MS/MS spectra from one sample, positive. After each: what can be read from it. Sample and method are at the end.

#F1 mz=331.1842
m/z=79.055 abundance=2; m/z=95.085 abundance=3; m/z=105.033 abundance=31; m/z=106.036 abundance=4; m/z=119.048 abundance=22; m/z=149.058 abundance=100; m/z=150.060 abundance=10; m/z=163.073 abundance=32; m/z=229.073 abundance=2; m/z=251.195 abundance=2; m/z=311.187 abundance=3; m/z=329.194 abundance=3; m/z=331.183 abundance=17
Tentatively 2-(2-heptoxyethoxy)ethyl benzoate, CCCCCCCOCCOCCOC(=O)c1ccccc1 (C18H28O4, [M+Na]+). This scan alone may not settle the call. Retention 6.4 min.
Peak formulas, by exact mass: m/z 163.073 C8H12NaO2+
Possible structures for C18H28O4 [M+Na]+ (probability): 2-(2-heptoxyethoxy)ethyl benzoate, CCCCCCCOCCOCCOC(=O)c1ccccc1, p=0.53; none of these, p=0.47

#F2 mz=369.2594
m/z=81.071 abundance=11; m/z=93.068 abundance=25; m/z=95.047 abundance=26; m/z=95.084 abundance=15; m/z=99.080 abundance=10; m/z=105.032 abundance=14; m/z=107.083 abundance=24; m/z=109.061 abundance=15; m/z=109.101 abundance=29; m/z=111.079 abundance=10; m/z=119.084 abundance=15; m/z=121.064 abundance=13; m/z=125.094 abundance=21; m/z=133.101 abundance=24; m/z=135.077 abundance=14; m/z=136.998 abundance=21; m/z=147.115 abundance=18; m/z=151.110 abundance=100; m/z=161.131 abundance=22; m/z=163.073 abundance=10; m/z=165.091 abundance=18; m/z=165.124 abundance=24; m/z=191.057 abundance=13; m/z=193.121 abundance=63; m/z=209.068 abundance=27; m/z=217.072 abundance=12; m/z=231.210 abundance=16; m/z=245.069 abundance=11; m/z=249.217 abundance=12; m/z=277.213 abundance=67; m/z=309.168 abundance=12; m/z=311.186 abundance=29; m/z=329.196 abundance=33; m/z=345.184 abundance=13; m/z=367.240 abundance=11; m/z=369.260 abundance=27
Tentative composition C21H37O5+. This scan alone may not settle the call. Much of the strong signal is not assigned to this ion. Retention 6.4 min.

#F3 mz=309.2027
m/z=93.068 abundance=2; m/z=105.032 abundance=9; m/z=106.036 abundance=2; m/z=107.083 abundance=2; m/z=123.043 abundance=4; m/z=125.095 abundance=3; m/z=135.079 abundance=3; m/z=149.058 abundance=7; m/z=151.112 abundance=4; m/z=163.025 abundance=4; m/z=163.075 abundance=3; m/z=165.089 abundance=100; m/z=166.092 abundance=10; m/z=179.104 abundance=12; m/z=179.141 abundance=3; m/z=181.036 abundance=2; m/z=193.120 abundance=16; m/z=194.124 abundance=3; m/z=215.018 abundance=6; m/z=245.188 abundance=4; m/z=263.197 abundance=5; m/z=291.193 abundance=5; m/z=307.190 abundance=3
Tentative composition C18H29O4+. This scan alone may not settle the call. Much of the strong signal is not assigned to this ion. Retention 6.4 min.

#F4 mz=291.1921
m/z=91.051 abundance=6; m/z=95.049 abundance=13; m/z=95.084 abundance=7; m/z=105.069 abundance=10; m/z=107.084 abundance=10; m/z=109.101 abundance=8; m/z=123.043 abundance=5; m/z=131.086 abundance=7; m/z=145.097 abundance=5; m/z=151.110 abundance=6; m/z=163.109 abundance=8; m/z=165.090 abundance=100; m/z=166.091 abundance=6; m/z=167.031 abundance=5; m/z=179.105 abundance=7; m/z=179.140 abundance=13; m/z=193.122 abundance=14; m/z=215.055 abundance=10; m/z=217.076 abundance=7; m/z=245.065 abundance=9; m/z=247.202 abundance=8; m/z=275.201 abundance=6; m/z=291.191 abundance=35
The ion is C18H27O3+. This scan alone may not settle the call. Retention 6.4 min.
Peak formulas, by exact mass: m/z 95.049 C6H7O+; m/z 95.084 C7H11+; m/z 105.069 C8H9+; m/z 109.101 C8H13+; m/z 123.043 C7H7O2+; m/z 131.086 C10H11+; m/z 151.110 C10H15O+; m/z 165.090 C10H13O2+; m/z 193.122 C12H17O2+

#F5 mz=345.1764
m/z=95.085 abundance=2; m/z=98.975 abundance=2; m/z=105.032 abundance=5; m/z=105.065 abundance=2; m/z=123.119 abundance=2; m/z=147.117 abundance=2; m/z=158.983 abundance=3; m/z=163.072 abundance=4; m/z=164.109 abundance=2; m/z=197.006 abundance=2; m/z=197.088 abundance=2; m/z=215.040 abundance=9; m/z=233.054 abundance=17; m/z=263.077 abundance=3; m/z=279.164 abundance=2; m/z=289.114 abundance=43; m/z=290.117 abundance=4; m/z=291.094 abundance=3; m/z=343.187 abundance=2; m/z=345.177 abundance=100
Tentative composition C15H31NaO5P+. This scan alone may not settle the call. Retention 6.5 min.

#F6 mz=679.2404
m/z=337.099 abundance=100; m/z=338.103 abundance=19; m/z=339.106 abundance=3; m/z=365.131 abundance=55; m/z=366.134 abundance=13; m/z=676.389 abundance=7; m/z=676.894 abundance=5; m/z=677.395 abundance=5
Ranked ion formulas (unconfirmed): C36H39O13+ 0.20; C29H43O18+ 0.10. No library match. Retention 6.6 min.

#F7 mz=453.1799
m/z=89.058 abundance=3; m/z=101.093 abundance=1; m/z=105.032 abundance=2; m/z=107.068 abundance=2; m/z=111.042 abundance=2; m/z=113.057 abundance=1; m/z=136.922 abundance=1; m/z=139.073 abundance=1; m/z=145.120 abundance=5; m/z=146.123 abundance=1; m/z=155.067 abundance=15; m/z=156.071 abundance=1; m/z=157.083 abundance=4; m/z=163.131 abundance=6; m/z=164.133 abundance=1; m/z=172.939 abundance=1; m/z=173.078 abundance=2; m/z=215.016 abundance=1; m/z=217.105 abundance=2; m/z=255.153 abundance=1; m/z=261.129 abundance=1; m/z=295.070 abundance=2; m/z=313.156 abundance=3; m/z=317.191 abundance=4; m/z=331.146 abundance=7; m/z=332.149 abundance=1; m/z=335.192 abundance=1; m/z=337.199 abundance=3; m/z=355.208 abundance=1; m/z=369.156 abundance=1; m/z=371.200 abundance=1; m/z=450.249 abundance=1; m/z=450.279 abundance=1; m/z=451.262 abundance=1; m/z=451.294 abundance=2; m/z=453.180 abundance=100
Fragments with one fitting formula: 89.058 C4H9O2+. Possible markers: 89.058 (polyethylene glycol unit). Ranked ion formulas (unconfirmed): C23H25N4O6+ 0.10. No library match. Retention 6.7 min.

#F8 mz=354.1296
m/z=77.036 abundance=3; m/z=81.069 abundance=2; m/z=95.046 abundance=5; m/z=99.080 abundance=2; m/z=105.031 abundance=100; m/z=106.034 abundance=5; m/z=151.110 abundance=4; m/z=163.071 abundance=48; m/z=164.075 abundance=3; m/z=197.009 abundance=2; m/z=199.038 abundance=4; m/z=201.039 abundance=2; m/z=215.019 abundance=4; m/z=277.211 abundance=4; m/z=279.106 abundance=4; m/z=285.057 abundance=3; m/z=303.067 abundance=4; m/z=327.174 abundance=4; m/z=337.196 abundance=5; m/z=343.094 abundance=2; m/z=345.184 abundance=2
Tentative composition C18H21NNaO5+. This ion alone may not settle the call. Retention 6.8 min.
Peak formulas, by exact mass: m/z 95.046 C4H8NaO+; m/z 105.031 C5H6NaO+; m/z 163.071 C8H12NaO2+

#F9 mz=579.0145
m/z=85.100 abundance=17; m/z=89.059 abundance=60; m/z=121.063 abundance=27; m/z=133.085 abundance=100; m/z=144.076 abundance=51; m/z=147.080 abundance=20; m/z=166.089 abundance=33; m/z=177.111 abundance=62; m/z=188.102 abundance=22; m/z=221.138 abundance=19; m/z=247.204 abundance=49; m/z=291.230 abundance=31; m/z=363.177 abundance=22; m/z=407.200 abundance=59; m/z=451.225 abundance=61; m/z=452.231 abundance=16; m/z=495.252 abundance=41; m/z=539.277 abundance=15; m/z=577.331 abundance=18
Fragments with one fitting formula: 89.059 C4H9O2+, 85.100 C6H13+. Possible markers: 89.059 (polyethylene glycol unit). No confident formula. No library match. Retention 6.9 min.

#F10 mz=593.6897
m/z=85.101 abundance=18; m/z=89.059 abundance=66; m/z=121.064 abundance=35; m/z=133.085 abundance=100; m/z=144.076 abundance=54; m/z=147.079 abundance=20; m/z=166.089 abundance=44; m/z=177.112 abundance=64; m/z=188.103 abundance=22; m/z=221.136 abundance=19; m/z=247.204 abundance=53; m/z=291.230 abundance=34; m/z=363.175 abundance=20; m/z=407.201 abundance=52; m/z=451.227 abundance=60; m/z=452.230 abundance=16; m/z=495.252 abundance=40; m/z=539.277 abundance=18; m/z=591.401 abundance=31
Fragments with one fitting formula: 89.059 C4H9O2+, 85.101 C6H13+. Possible markers: 89.059 (polyethylene glycol unit). No confident formula. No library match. Retention 6.9 min.

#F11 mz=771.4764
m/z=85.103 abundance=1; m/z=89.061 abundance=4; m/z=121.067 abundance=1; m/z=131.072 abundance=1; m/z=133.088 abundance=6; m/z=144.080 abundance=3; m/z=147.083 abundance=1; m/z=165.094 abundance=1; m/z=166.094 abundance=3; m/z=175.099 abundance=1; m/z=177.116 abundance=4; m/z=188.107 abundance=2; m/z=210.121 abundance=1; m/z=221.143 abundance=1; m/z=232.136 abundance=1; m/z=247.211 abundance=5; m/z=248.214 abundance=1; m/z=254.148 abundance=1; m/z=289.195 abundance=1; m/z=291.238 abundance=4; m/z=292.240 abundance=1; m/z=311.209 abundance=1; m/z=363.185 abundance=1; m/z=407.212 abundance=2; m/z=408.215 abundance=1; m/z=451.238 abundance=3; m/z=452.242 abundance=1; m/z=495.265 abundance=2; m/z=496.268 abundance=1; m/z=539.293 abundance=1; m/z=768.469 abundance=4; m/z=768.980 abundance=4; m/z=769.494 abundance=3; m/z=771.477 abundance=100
Fragments with one fitting formula: 89.061 C4H9O2+, 85.103 C6H13+. Possible markers: 89.061 (polyethylene glycol unit). No confident formula. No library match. Retention 6.9 min.

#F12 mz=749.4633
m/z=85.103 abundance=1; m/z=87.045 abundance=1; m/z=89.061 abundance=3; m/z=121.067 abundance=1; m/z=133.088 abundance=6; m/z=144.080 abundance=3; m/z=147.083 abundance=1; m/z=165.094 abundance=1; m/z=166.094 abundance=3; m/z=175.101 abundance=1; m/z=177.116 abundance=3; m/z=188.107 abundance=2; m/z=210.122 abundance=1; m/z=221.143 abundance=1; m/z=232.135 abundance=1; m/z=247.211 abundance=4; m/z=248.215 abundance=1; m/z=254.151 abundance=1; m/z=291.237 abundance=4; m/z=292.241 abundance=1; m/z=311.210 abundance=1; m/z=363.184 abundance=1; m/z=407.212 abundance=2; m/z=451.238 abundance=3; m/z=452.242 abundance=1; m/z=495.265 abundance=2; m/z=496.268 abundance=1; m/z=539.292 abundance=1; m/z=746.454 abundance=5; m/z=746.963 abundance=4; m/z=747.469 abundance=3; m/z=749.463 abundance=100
Fragments with one fitting formula: 89.061 C4H9O2+, 87.045 C4H7O2+, 85.103 C6H13+. Possible markers: 89.061 (polyethylene glycol unit). No confident formula. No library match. Retention 6.9 min.

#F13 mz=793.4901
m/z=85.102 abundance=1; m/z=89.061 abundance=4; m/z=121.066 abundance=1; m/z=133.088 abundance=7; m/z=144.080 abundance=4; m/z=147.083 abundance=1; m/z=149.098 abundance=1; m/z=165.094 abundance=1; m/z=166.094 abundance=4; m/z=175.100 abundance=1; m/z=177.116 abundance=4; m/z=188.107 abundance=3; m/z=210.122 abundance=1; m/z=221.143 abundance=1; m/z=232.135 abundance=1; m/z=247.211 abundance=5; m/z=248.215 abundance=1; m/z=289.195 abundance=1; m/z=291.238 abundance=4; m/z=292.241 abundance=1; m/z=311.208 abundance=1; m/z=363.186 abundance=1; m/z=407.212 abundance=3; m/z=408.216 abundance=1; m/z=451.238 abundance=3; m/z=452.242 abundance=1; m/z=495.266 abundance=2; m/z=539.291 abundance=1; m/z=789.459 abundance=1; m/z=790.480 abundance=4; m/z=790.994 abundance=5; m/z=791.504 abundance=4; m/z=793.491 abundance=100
Fragments with one fitting formula: 89.061 C4H9O2+, 85.102 C6H13+. Possible markers: 89.061 (polyethylene glycol unit). No confident formula. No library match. Retention 6.9 min.

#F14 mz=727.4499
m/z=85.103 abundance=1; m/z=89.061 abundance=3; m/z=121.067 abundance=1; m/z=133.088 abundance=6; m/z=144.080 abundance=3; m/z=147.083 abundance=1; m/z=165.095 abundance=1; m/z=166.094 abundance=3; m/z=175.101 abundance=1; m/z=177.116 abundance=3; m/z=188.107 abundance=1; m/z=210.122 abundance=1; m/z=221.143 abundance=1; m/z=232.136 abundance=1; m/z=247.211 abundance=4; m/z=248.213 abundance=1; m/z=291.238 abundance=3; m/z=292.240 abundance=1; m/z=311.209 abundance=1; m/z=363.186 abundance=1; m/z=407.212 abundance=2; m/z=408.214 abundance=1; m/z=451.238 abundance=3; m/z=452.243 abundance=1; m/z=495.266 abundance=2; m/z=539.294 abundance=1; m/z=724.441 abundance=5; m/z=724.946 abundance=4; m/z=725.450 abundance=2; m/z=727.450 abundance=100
Fragments with one fitting formula: 89.061 C4H9O2+, 85.103 C6H13+. Possible markers: 89.061 (polyethylene glycol unit). No confident formula. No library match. Retention 6.9 min.

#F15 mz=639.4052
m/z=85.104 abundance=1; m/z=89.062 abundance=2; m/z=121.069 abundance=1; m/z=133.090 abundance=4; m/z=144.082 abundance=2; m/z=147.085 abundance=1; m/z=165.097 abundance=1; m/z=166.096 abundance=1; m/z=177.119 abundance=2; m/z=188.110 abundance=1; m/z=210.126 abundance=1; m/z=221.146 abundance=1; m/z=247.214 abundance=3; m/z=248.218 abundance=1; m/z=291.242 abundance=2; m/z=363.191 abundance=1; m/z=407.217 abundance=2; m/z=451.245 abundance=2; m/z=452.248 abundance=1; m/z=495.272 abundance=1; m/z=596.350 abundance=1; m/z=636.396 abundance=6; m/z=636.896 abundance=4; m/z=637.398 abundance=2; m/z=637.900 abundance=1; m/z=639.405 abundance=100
Tentative composition C33H60NaO10+. This ion alone may not settle the call. Retention 7.0 min.

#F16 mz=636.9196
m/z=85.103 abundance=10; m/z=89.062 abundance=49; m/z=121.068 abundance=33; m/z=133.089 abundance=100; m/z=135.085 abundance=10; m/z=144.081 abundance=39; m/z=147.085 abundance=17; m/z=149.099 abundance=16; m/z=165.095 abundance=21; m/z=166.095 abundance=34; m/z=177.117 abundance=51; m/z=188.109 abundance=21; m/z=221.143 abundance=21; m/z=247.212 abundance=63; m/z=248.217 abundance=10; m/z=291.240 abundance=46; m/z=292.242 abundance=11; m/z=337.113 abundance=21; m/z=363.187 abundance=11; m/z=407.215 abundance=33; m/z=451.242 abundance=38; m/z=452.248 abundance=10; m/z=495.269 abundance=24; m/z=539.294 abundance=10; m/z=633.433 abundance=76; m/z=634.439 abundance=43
Fragments with one fitting formula: 89.062 C4H9O2+, 85.103 C6H13+. Possible markers: 89.062 (polyethylene glycol unit). No confident formula. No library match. Retention 7.0 min.

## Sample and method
Sample origin: Homo sapiens
Mass spectrometer: impact
Method: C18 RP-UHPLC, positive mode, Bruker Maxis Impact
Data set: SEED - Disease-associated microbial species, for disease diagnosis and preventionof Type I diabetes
